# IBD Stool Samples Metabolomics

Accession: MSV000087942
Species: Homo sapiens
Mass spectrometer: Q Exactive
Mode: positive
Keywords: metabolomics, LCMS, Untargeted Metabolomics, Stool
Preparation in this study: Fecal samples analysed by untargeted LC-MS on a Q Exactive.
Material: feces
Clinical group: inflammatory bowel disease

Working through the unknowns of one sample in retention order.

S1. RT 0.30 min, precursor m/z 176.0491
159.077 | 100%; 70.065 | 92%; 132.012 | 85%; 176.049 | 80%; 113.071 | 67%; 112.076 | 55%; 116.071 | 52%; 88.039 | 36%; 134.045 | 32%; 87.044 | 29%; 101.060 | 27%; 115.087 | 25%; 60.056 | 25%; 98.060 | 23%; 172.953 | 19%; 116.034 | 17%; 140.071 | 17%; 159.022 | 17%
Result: Mass differences fit NH3 to 159.022. Fragments with one fitting formula: 140.071 C7H10NO2+, 116.071 C5H10NO2+, 113.071 C5H9N2O+, 112.076 C6H10NO+, 101.060 C5H9O2+, 98.060 C5H8NO+, 88.039 C3H6NO2+, 87.044 C4H7O2+, 70.065 C4H8N+. No confident formula. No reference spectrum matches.

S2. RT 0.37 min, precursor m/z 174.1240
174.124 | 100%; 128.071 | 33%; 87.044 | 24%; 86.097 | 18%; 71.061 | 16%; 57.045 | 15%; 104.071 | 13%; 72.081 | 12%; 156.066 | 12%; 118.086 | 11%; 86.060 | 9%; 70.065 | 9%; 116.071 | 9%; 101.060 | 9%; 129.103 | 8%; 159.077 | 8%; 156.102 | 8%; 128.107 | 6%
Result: Ion C7H16N3O2+, likely [M+H]+ of C7H15N3O2; structure open. (p = 0.90).
Candidates for C7H15N3O2 [M+H]+, with the chance of each: CN=C(NC)NCCCC(=O)O (in silico): 22% | not listed: 78%
Assigned peaks: 57.045: C2H5N2+ | 70.065: C4H8N+ | 71.061: C3H7N2+ | 72.081: C4H10N+ | 86.060: C4H8NO+ (C3H8N2O lost) | 86.097: C5H12N+ (C2H4N2O2 lost) | 87.044: C4H7O2+ (C3H9N3 lost) | 101.060: C5H9O2+ (C2H7N3 lost) | 104.071: C4H10NO2+ (C3H6N2 lost) | 116.071: C5H10NO2+ (C2H6N2 lost) | 118.086: C5H12NO2+ (C2H4N2 lost) | 128.071: C6H10NO2+ (CH6N2 lost) | 129.103: C6H13N2O+ (CH3NO lost) | 174.124: C7H16N3O2+ (precursor)

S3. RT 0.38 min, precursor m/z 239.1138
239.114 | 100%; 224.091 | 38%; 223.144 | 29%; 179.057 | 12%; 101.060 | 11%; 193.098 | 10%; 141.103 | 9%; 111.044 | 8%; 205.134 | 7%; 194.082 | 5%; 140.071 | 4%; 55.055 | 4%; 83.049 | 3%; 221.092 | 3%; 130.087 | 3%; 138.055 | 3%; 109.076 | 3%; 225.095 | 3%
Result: Tentative composition C10H15N4O3+. (p = 0.58).
Assigned peaks: 55.055: C4H7+ | 83.049: C5H7O+ | 101.060: C5H9O2+ | 109.076: C6H9N2+ | 111.044: C6H7O2+ | 130.087: C6H12NO2+ | 138.055: C7H8NO2+ | 140.071: C7H10NO2+ (C3H5N3O lost) | 141.103: C7H13N2O+ (C3H2N2O2 lost) | 179.057: C7H7N4O2+ (C3H8O lost) | 224.091: C9H12N4O3+• | 239.114: C10H15N4O3+ (precursor)

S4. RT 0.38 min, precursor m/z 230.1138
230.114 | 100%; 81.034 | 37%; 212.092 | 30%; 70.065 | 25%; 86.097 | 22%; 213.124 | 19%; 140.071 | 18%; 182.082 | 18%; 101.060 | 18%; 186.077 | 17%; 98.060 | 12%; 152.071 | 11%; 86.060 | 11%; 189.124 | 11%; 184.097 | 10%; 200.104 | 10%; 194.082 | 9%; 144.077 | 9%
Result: Ion C9H16N3O4+, likely [M+H]+ of C9H15N3O4; structure open. (p = 0.71).
Assigned peaks: 70.065: C4H8N+ | 81.034: C5H5O+ | 86.060: C4H8NO+ | 86.097: C5H12N+ | 98.060: C5H8NO+ | 101.060: C5H9O2+ | 140.071: C7H10NO2+ (C2H6N2O2 lost) | 144.077: C5H10N3O2+ (C4H6O2 lost) | 152.071: C8H10NO2+ (CH6N2O2 lost) | 186.077: C8H12NO4+ (CH4N2 lost) | 200.104: C8H14N3O3+ (CH2O lost) | 230.114: C9H16N3O4+ (precursor)

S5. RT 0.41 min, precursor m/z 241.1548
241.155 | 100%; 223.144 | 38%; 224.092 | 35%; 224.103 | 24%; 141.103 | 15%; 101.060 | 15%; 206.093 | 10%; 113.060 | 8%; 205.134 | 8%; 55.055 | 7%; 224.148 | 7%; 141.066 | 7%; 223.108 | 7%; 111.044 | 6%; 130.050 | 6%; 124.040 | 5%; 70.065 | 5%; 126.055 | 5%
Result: Tentative composition C12H21N2O3+. (p = 0.81).
Assigned peaks: 55.055: C4H7+ | 70.065: C4H8N+ | 101.060: C5H9O2+ | 111.044: C6H7O2+ | 113.060: C6H9O2+ | 124.040: C6H6NO2+ | 126.055: C6H8NO2+ | 130.050: C5H8NO3+ | 141.066: C6H9N2O2+ | 141.103: C7H13N2O+ | 205.134: C12H17N2O+ (2 H2O lost) | 223.144: C12H19N2O2+ (H2O lost) | 241.155: C12H21N2O3+ (precursor)

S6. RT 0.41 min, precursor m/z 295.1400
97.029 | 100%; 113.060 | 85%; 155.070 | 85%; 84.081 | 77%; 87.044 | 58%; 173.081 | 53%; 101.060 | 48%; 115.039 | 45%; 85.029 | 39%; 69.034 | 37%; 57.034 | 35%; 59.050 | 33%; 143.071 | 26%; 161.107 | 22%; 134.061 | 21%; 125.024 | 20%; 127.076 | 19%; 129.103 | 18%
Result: Tentative composition C13H19N4O4+. This ion alone may not settle the call. (p = 0.74).
Assigned peaks: 57.034: C3H5O+ | 59.050: C3H7O+ | 69.034: C4H5O+ | 84.081: C5H10N+ | 85.029: C4H5O2+ | 87.044: C4H7O2+ | 97.029: C5H5O2+ | 101.060: C5H9O2+ | 113.060: C6H9O2+ | 115.039: C5H7O3+ | 125.024: C6H5O3+ | 127.076: C7H11O2+ | 129.103: C6H13N2O+ | 134.061: C8H8NO+ | 143.071: C7H11O3+ | 155.070: C8H11O3+ | 161.107: C10H13N2+ | 173.081: C8H13O4+

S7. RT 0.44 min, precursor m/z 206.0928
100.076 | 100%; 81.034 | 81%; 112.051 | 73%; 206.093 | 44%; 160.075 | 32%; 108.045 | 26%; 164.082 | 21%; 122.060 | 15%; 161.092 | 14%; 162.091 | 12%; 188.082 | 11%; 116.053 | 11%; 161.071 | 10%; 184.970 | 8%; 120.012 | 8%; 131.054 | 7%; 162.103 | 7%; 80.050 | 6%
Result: Composition C10H12N3O2+; not identified further. (p = 0.93).
Assigned peaks: 80.050: C5H6N+ | 81.034: C5H5O+ | 108.045: C6H6NO+ (C4H6N2O lost) | 112.051: C4H6N3O+ (C6H6O lost) | 122.060: C7H8NO+ (C3H4N2O lost) | 161.071: C9H9N2O+ (CH3NO lost) | 162.103: C9H12N3+ (CO2 lost) | 164.082: C8H10N3O+ (C2H2O lost) | 188.082: C10H10N3O+ (H2O lost) | 206.093: C10H12N3O2+ (precursor)

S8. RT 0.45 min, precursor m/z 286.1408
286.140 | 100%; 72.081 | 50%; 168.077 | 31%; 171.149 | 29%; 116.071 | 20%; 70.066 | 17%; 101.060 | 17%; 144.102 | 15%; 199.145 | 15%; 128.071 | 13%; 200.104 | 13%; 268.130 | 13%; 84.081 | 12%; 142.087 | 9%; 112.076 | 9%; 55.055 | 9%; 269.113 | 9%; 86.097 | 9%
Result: Tentative composition C12H20N3O5+. (p = 0.59).
Assigned peaks: 55.055: C4H7+ | 70.066: C4H8N+ | 72.081: C4H10N+ | 84.081: C5H10N+ | 86.097: C5H12N+ | 101.060: C5H9O2+ | 112.076: C6H10NO+ | 116.071: C5H10NO2+ | 128.071: C6H10NO2+ | 142.087: C7H12NO2+ | 144.102: C7H14NO2+ | 168.077: C7H10N3O2+ | 171.149: C9H19N2O+ | 199.145: C10H19N2O2+ (C2HNO3 lost) | 200.104: C8H14N3O3+ (C4H6O2 lost) | 268.130: C12H18N3O4+ (H2O lost) | 269.113: C12H17N2O5+ (NH3 lost) | 286.140: C12H20N3O5+ (precursor)
